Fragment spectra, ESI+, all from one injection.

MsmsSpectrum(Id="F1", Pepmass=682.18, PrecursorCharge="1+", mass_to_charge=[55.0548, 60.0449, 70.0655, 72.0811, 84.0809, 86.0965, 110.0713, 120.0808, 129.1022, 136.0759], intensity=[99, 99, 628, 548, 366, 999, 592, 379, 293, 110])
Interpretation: Low-mass fragments fit 136.0759 C8H10NO+, 129.1022 C6H13N2O+, 120.0808 C8H10N+, 110.0713 C5H8N3+, 86.0965 C5H12N+, 84.0809 C5H10N+, 72.0811 C4H10N+, 70.0655 C4H8N+, 60.0449 C2H6NO+, 55.0548 C4H7+. Often a marker: 120.0808 (phenylalanine immonium), 110.0713 (histidine immonium), 86.0965 (leucine or isoleucine immonium); isomers are possible. It comes off at 277 s.

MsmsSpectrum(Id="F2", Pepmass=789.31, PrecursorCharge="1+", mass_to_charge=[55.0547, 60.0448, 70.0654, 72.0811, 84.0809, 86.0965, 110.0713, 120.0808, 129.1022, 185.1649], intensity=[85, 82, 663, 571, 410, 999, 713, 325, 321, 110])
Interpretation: Low-mass fragments fit 129.1022 C6H13N2O+, 120.0808 C8H10N+, 110.0713 C5H8N3+, 86.0965 C5H12N+, 84.0809 C5H10N+, 72.0811 C4H10N+, 70.0654 C4H8N+, 60.0448 C2H6NO+, 55.0547 C4H7+. Often a marker: 120.0808 (phenylalanine immonium), 110.0713 (histidine immonium), 86.0965 (leucine or isoleucine immonium); isomers are possible. It comes off at 265 s.

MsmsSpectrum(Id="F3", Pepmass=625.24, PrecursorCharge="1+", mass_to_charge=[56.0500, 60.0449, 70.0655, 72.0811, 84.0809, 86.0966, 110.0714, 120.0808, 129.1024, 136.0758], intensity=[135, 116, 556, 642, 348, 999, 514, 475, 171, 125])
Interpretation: Low-mass fragments fit 136.0758 C8H10NO+, 129.1024 C6H13N2O+, 120.0808 C8H10N+, 110.0714 C5H8N3+, 86.0966 C5H12N+, 84.0809 C5H10N+, 72.0811 C4H10N+, 70.0655 C4H8N+, 60.0449 C2H6NO+, 56.0500 C3H6N+. Often a marker: 120.0808 (phenylalanine immonium), 110.0714 (histidine immonium), 86.0966 (leucine or isoleucine immonium); isomers are possible. It comes off at 349 s.

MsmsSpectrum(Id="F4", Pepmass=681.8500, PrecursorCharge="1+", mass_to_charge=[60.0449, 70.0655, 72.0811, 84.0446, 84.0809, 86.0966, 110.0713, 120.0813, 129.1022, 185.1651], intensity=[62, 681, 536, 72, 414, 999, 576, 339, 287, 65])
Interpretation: Low-mass fragments fit 129.1022 C6H13N2O+, 120.0813 C8H10N+, 110.0713 C5H8N3+, 86.0966 C5H12N+, 84.0809 C5H10N+, 84.0446 C4H6NO+, 72.0811 C4H10N+, 70.0655 C4H8N+, 60.0449 C2H6NO+. Often a marker: 120.0813 (phenylalanine immonium), 110.0713 (histidine immonium), 86.0966 (leucine or isoleucine immonium); isomers are possible. It comes off at 371 s.

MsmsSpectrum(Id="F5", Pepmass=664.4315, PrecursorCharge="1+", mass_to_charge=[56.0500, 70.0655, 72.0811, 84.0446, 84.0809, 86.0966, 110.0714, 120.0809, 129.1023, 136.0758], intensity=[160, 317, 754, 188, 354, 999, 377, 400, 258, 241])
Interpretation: Low-mass fragments fit 136.0758 C8H10NO+, 129.1023 C6H13N2O+, 120.0809 C8H10N+, 110.0714 C5H8N3+, 86.0966 C5H12N+, 84.0809 C5H10N+, 84.0446 C4H6NO+, 72.0811 C4H10N+, 70.0655 C4H8N+, 56.0500 C3H6N+. Often a marker: 136.0758 (tyrosine immonium), 120.0809 (phenylalanine immonium), 110.0714 (histidine immonium); isomers are possible. It comes off at 276 s.

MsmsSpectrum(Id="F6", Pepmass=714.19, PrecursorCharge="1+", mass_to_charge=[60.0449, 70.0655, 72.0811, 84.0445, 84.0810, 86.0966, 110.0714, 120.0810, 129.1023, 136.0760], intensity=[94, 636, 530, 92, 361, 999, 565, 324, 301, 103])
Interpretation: Low-mass fragments fit 136.0760 C8H10NO+, 129.1023 C6H13N2O+, 120.0810 C8H10N+, 110.0714 C5H8N3+, 86.0966 C5H12N+, 84.0810 C5H10N+, 84.0445 C4H6NO+, 72.0811 C4H10N+, 70.0655 C4H8N+, 60.0449 C2H6NO+. Often a marker: 120.0810 (phenylalanine immonium), 110.0714 (histidine immonium), 86.0966 (leucine or isoleucine immonium); isomers are possible. It comes off at 317 s.

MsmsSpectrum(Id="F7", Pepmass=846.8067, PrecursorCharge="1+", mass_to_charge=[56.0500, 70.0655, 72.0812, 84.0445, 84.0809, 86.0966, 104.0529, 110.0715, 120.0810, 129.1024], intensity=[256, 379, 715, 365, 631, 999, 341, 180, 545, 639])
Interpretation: Low-mass fragments fit 129.1024 C6H13N2O+, 120.0810 C8H10N+, 110.0715 C5H8N3+, 86.0966 C5H12N+, 84.0809 C5H10N+, 84.0445 C4H6NO+, 72.0812 C4H10N+, 70.0655 C4H8N+, 56.0500 C3H6N+. Often a marker: 120.0810 (phenylalanine immonium), 110.0715 (histidine immonium), 86.0966 (leucine or isoleucine immonium); isomers are possible. It comes off at 259 s.

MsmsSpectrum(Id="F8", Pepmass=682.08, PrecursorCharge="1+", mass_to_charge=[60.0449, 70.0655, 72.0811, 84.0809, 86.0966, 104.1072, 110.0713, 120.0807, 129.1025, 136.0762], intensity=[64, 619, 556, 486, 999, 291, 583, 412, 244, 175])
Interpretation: Low-mass fragments fit 136.0762 C8H10NO+, 129.1025 C6H13N2O+, 120.0807 C8H10N+, 110.0713 C5H8N3+, 104.1072 C5H14NO+, 86.0966 C5H12N+, 84.0809 C5H10N+, 72.0811 C4H10N+, 70.0655 C4H8N+, 60.0449 C2H6NO+. Often a marker: 136.0762 (tyrosine immonium), 120.0807 (phenylalanine immonium), 110.0713 (histidine immonium); isomers are possible. It comes off at 375 s.

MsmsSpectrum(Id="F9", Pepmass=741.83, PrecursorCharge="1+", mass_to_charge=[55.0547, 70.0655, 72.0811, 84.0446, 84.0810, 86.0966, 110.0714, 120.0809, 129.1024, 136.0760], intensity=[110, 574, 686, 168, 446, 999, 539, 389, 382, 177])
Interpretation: Low-mass fragments fit 136.0760 C8H10NO+, 129.1024 C6H13N2O+, 120.0809 C8H10N+, 110.0714 C5H8N3+, 86.0966 C5H12N+, 84.0810 C5H10N+, 84.0446 C4H6NO+, 72.0811 C4H10N+, 70.0655 C4H8N+, 55.0547 C4H7+. Often a marker: 136.0760 (tyrosine immonium), 120.0809 (phenylalanine immonium), 110.0714 (histidine immonium); isomers are possible. It comes off at 296 s.

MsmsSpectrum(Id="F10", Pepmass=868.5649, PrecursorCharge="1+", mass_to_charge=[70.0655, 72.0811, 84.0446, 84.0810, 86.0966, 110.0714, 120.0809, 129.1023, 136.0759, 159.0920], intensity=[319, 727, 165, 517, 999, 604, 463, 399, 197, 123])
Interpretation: Low-mass fragments fit 159.0920 C10H11N2+, 136.0759 C8H10NO+, 129.1023 C6H13N2O+, 120.0809 C8H10N+, 110.0714 C5H8N3+, 86.0966 C5H12N+, 84.0810 C5H10N+, 84.0446 C4H6NO+, 72.0811 C4H10N+, 70.0655 C4H8N+. Often a marker: 136.0759 (tyrosine immonium), 120.0809 (phenylalanine immonium), 110.0714 (histidine immonium); isomers are possible. It comes off at 292 s.

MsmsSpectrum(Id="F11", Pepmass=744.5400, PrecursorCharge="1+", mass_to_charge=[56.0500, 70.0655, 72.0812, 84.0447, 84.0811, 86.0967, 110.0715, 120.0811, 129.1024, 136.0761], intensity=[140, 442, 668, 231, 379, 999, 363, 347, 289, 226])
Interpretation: Low-mass fragments fit 136.0761 C8H10NO+, 129.1024 C6H13N2O+, 120.0811 C8H10N+, 110.0715 C5H8N3+, 86.0967 C5H12N+, 84.0811 C5H10N+, 84.0447 C4H6NO+, 72.0812 C4H10N+, 70.0655 C4H8N+, 56.0500 C3H6N+. Often a marker: 136.0761 (tyrosine immonium), 120.0811 (phenylalanine immonium), 110.0715 (histidine immonium); isomers are possible. It comes off at 361 s.

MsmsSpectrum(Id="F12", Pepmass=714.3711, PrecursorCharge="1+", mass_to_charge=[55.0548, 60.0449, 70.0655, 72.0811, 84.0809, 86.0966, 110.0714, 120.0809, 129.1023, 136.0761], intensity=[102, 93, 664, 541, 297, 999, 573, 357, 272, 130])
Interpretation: Low-mass fragments fit 136.0761 C8H10NO+, 129.1023 C6H13N2O+, 120.0809 C8H10N+, 110.0714 C5H8N3+, 86.0966 C5H12N+, 84.0809 C5H10N+, 72.0811 C4H10N+, 70.0655 C4H8N+, 60.0449 C2H6NO+, 55.0548 C4H7+. Often a marker: 120.0809 (phenylalanine immonium), 110.0714 (histidine immonium), 86.0966 (leucine or isoleucine immonium); isomers are possible. It comes off at 342 s.

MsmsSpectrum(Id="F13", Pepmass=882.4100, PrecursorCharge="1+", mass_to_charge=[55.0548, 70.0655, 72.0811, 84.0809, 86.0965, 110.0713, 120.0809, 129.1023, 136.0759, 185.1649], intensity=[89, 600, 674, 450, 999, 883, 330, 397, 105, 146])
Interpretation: Low-mass fragments fit 136.0759 C8H10NO+, 129.1023 C6H13N2O+, 120.0809 C8H10N+, 110.0713 C5H8N3+, 86.0965 C5H12N+, 84.0809 C5H10N+, 72.0811 C4H10N+, 70.0655 C4H8N+, 55.0548 C4H7+. Often a marker: 120.0809 (phenylalanine immonium), 110.0713 (histidine immonium), 86.0965 (leucine or isoleucine immonium); isomers are possible. It comes off at 276 s.

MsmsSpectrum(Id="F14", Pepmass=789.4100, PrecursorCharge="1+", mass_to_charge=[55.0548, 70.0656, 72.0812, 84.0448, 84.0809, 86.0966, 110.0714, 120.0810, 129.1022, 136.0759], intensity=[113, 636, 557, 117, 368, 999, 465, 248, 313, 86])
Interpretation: Low-mass fragments fit 136.0759 C8H10NO+, 129.1022 C6H13N2O+, 120.0810 C8H10N+, 110.0714 C5H8N3+, 86.0966 C5H12N+, 84.0809 C5H10N+, 84.0448 C4H6NO+, 72.0812 C4H10N+, 70.0656 C4H8N+, 55.0548 C4H7+. Often a marker: 120.0810 (phenylalanine immonium), 110.0714 (histidine immonium), 86.0966 (leucine or isoleucine immonium); isomers are possible. It comes off at 360 s.

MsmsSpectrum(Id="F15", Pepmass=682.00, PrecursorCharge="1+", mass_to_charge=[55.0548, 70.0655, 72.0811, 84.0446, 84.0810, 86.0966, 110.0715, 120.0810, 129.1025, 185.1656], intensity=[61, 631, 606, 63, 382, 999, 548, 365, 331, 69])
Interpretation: Low-mass fragments fit 129.1025 C6H13N2O+, 120.0810 C8H10N+, 110.0715 C5H8N3+, 86.0966 C5H12N+, 84.0810 C5H10N+, 84.0446 C4H6NO+, 72.0811 C4H10N+, 70.0655 C4H8N+, 55.0548 C4H7+. Often a marker: 120.0810 (phenylalanine immonium), 110.0715 (histidine immonium), 86.0966 (leucine or isoleucine immonium); isomers are possible. It comes off at 368 s.

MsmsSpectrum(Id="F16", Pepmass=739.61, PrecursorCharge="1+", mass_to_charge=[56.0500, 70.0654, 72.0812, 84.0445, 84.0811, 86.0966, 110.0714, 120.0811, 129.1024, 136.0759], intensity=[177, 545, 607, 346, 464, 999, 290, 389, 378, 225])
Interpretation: Low-mass fragments fit 136.0759 C8H10NO+, 129.1024 C6H13N2O+, 120.0811 C8H10N+, 110.0714 C5H8N3+, 86.0966 C5H12N+, 84.0811 C5H10N+, 84.0445 C4H6NO+, 72.0812 C4H10N+, 70.0654 C4H8N+, 56.0500 C3H6N+. Often a marker: 136.0759 (tyrosine immonium), 120.0811 (phenylalanine immonium), 110.0714 (histidine immonium); isomers are possible. It comes off at 335 s.

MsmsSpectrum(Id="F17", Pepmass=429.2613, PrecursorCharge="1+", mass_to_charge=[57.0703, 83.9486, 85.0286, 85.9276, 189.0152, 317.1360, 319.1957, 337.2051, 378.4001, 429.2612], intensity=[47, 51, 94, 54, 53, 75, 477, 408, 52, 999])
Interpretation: Low-mass fragments fit 85.0286 C4H5O2+, 57.0703 C4H9+. It comes off at 448 s.

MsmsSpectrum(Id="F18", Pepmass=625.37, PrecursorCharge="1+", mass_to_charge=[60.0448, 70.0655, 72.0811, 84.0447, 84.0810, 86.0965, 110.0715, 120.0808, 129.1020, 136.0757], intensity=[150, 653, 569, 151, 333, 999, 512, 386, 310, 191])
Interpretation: Low-mass fragments fit 136.0757 C8H10NO+, 129.1020 C6H13N2O+, 120.0808 C8H10N+, 110.0715 C5H8N3+, 86.0965 C5H12N+, 84.0810 C5H10N+, 84.0447 C4H6NO+, 72.0811 C4H10N+, 70.0655 C4H8N+, 60.0448 C2H6NO+. Often a marker: 136.0757 (tyrosine immonium), 120.0808 (phenylalanine immonium), 110.0715 (histidine immonium); isomers are possible. It comes off at 339 s.

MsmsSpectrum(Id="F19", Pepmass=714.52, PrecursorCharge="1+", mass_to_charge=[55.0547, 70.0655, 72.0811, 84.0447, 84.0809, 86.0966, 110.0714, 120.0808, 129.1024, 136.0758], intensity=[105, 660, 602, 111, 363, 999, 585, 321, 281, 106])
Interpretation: Low-mass fragments fit 136.0758 C8H10NO+, 129.1024 C6H13N2O+, 120.0808 C8H10N+, 110.0714 C5H8N3+, 86.0966 C5H12N+, 84.0809 C5H10N+, 84.0447 C4H6NO+, 72.0811 C4H10N+, 70.0655 C4H8N+, 55.0547 C4H7+. Often a marker: 120.0808 (phenylalanine immonium), 110.0714 (histidine immonium), 86.0966 (leucine or isoleucine immonium); isomers are possible. It comes off at 343 s.

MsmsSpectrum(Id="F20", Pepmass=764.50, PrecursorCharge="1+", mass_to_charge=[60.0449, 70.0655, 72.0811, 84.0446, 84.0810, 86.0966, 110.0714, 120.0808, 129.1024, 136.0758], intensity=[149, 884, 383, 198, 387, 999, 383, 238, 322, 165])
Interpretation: Low-mass fragments fit 136.0758 C8H10NO+, 129.1024 C6H13N2O+, 120.0808 C8H10N+, 110.0714 C5H8N3+, 86.0966 C5H12N+, 84.0810 C5H10N+, 84.0446 C4H6NO+, 72.0811 C4H10N+, 70.0655 C4H8N+, 60.0449 C2H6NO+. Often a marker: 136.0758 (tyrosine immonium), 120.0808 (phenylalanine immonium), 110.0714 (histidine immonium); isomers are possible. It comes off at 264 s.

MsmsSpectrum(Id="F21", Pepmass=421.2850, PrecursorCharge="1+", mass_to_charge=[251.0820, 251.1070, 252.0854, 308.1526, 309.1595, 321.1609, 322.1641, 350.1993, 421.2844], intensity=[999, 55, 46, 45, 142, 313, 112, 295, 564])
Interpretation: Unknown. It comes off at 563 s.

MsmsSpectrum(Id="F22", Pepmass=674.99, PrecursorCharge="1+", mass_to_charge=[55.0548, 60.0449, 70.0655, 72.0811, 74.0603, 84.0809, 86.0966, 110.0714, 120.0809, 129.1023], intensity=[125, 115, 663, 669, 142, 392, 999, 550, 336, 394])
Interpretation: Low-mass fragments fit 129.1023 C6H13N2O+, 120.0809 C8H10N+, 110.0714 C5H8N3+, 86.0966 C5H12N+, 84.0809 C5H10N+, 74.0603 C3H8NO+, 72.0811 C4H10N+, 70.0655 C4H8N+, 60.0449 C2H6NO+, 55.0548 C4H7+. Often a marker: 120.0809 (phenylalanine immonium), 110.0714 (histidine immonium), 86.0966 (leucine or isoleucine immonium); isomers are possible. It comes off at 272 s.

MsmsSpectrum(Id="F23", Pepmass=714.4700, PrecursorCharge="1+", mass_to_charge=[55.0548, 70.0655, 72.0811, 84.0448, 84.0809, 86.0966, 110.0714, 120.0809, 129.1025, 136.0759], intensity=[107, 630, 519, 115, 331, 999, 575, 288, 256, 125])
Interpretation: Low-mass fragments fit 136.0759 C8H10NO+, 129.1025 C6H13N2O+, 120.0809 C8H10N+, 110.0714 C5H8N3+, 86.0966 C5H12N+, 84.0809 C5H10N+, 84.0448 C4H6NO+, 72.0811 C4H10N+, 70.0655 C4H8N+, 55.0548 C4H7+. Often a marker: 120.0809 (phenylalanine immonium), 110.0714 (histidine immonium), 86.0966 (leucine or isoleucine immonium); isomers are possible. It comes off at 344 s.

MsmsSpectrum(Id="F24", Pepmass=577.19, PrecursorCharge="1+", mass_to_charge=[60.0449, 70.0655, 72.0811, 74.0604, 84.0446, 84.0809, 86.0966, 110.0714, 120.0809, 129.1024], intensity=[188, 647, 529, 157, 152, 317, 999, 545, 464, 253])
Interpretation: Low-mass fragments fit 129.1024 C6H13N2O+, 120.0809 C8H10N+, 110.0714 C5H8N3+, 86.0966 C5H12N+, 84.0809 C5H10N+, 84.0446 C4H6NO+, 74.0604 C3H8NO+, 72.0811 C4H10N+, 70.0655 C4H8N+, 60.0449 C2H6NO+. Often a marker: 120.0809 (phenylalanine immonium), 110.0714 (histidine immonium), 86.0966 (leucine or isoleucine immonium); isomers are possible. It comes off at 265 s.

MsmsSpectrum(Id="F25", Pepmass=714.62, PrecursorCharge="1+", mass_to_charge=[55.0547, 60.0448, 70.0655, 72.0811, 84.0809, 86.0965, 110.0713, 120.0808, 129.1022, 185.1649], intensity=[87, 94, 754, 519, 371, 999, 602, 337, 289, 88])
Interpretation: Low-mass fragments fit 129.1022 C6H13N2O+, 120.0808 C8H10N+, 110.0713 C5H8N3+, 86.0965 C5H12N+, 84.0809 C5H10N+, 72.0811 C4H10N+, 70.0655 C4H8N+, 60.0448 C2H6NO+, 55.0547 C4H7+. Often a marker: 120.0808 (phenylalanine immonium), 110.0713 (histidine immonium), 86.0965 (leucine or isoleucine immonium); isomers are possible. It comes off at 274 s.

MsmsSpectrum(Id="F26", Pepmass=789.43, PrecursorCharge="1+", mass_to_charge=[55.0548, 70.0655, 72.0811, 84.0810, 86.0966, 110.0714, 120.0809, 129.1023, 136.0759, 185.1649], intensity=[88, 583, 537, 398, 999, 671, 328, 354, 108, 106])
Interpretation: Low-mass fragments fit 136.0759 C8H10NO+, 129.1023 C6H13N2O+, 120.0809 C8H10N+, 110.0714 C5H8N3+, 86.0966 C5H12N+, 84.0810 C5H10N+, 72.0811 C4H10N+, 70.0655 C4H8N+, 55.0548 C4H7+. Often a marker: 120.0809 (phenylalanine immonium), 110.0714 (histidine immonium), 86.0966 (leucine or isoleucine immonium); isomers are possible. It comes off at 299 s.

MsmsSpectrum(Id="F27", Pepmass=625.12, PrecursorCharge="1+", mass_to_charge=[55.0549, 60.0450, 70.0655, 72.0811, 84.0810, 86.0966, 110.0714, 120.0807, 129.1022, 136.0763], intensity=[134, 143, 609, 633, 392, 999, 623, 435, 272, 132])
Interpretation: Low-mass fragments fit 136.0763 C8H10NO+, 129.1022 C6H13N2O+, 120.0807 C8H10N+, 110.0714 C5H8N3+, 86.0966 C5H12N+, 84.0810 C5H10N+, 72.0811 C4H10N+, 70.0655 C4H8N+, 60.0450 C2H6NO+, 55.0549 C4H7+. Often a marker: 120.0807 (phenylalanine immonium), 110.0714 (histidine immonium), 86.0966 (leucine or isoleucine immonium); isomers are possible. It comes off at 345 s.

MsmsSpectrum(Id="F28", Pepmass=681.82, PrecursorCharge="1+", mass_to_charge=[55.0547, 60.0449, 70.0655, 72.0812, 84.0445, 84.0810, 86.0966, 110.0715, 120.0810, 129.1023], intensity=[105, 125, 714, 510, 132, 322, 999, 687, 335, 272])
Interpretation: Low-mass fragments fit 129.1023 C6H13N2O+, 120.0810 C8H10N+, 110.0715 C5H8N3+, 86.0966 C5H12N+, 84.0810 C5H10N+, 84.0445 C4H6NO+, 72.0812 C4H10N+, 70.0655 C4H8N+, 60.0449 C2H6NO+, 55.0547 C4H7+. Often a marker: 120.0810 (phenylalanine immonium), 110.0715 (histidine immonium), 86.0966 (leucine or isoleucine immonium); isomers are possible. It comes off at 351 s.

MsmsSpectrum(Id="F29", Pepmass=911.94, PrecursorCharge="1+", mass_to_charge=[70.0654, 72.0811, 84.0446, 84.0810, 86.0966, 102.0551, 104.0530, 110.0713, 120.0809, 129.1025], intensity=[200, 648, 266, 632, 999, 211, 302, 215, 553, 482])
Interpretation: Low-mass fragments fit 129.1025 C6H13N2O+, 120.0809 C8H10N+, 110.0713 C5H8N3+, 102.0551 C4H8NO2+, 86.0966 C5H12N+, 84.0810 C5H10N+, 84.0446 C4H6NO+, 72.0811 C4H10N+, 70.0654 C4H8N+. Often a marker: 120.0809 (phenylalanine immonium), 110.0713 (histidine immonium), 86.0966 (leucine or isoleucine immonium); isomers are possible. It comes off at 257 s.

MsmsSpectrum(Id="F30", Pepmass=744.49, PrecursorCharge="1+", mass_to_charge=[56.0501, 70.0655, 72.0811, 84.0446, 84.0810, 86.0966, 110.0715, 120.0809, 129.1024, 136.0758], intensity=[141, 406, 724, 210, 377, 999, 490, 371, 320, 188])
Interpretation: Low-mass fragments fit 136.0758 C8H10NO+, 129.1024 C6H13N2O+, 120.0809 C8H10N+, 110.0715 C5H8N3+, 86.0966 C5H12N+, 84.0810 C5H10N+, 84.0446 C4H6NO+, 72.0811 C4H10N+, 70.0655 C4H8N+, 56.0501 C3H6N+. Often a marker: 136.0758 (tyrosine immonium), 120.0809 (phenylalanine immonium), 110.0715 (histidine immonium); isomers are possible. It comes off at 316 s.

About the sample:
Sample origin: Mus musculus
Acquired on: Q Exactive
Run details: material: esophagus; extract: methanol-water (1:1); method: reverse phase C18, positive ESI, Q Exactive
Dataset: ABX 3D Mouse Plates 1-16
